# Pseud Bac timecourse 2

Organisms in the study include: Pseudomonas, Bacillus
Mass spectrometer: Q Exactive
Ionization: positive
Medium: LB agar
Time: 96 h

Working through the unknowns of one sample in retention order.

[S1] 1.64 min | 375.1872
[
84.0445   9 C4H6NO+;
86.0965   29 C5H12N+;
88.0394   19 C3H6NO2+;
116.0343   13 C4H6NO3+;
129.0660   5 C5H9N2O2+;
134.0448   100 C4H8NO4+;
141.0657   5 C6H9N2O2+;
197.1285   56 C10H17N2O2+;
201.1230   3;
225.1236   14 C11H17N2O3+;
358.1612   5 C15H24N3O7+ (NH3 lost)
]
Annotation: C15H27N4O7+; most likely C15H23N3O7 as [M+NH4]+. No structure assigned.
Chance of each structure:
CC(C)CC(NC(=O)C1CCC(=O)N1)C(=O)NC(CC(=O)O)C(=O)O as [M+NH4]+ (in silico), p=12%
Gln-Leu-Asp, CC(C)CC(NC(=O)C(N)CCC(N)=O)C(=O)NC(CC(=O)O)C(=O)O as [M+H]+, p=3%
none of these, p=85%

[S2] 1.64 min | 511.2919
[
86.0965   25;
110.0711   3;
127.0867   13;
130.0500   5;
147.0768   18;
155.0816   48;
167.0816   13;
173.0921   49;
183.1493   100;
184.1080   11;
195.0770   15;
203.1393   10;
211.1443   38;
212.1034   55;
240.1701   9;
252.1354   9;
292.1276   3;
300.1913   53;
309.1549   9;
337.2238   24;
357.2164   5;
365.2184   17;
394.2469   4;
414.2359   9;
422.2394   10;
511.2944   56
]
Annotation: Low-mass fragments fit 173.0921 C7H13N2O3+, 167.0816 C8H11N2O2+, 155.0816 C7H11N2O2+, 147.0768 C5H11N2O3+, 130.0500 C5H8NO3+, 127.0867 C6H11N2O+, 86.0965 C5H12N+. Ranked ion formulas (unconfirmed): C28H39N4O5+ (94% of fragment height).

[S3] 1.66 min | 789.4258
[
83.0607   3;
86.0965   4;
110.0714   85 C5H8N3+;
123.0552   3;
126.0552   5 C6H8NO2+;
138.0665   3;
155.0928   57 C6H11N4O+;
176.0820   3;
183.1494   7 C10H19N2O+;
195.1128   7 C10H15N2O2+;
208.1082   3;
211.1438   5 C11H19N2O2+;
217.1185   44 C9H17N2O4+;
220.1204   4;
221.1037   11 C10H13N4O2+;
248.1139   12;
249.0982   39 C11H13N4O3+;
266.1247   62 C11H16N5O3+;
314.1707   100 C14H24N3O5+;
322.1759   6 C16H24N3O4+;
328.1409   3;
339.2027   6;
448.2693   4;
476.2621   28;
524.3085   13;
789.4255   33 precursor
]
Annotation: Tentative composition C36H57N10O10+.
Chance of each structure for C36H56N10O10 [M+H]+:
CC(C)CC(NC(=O)C1CCCN1C(=O)C(CCC(N)=O)NC(=O)C(N)Cc1cnc[nH]1)C(=O)N1CCCC1C(=O)N1CCCC1C(=O)NC(C(=O)O)C(C)O (in silico), p=8%
CCC(C)C(NC(=O)C1CCCN1C(=O)C(CCC(N)=O)NC(=O)C(N)Cc1cnc[nH]1)C(=O)N1CCCC1C(=O)N1CCCC1C(=O)NC(C(=O)O)C(C)O (in silico), p=3%
none of these, p=89%
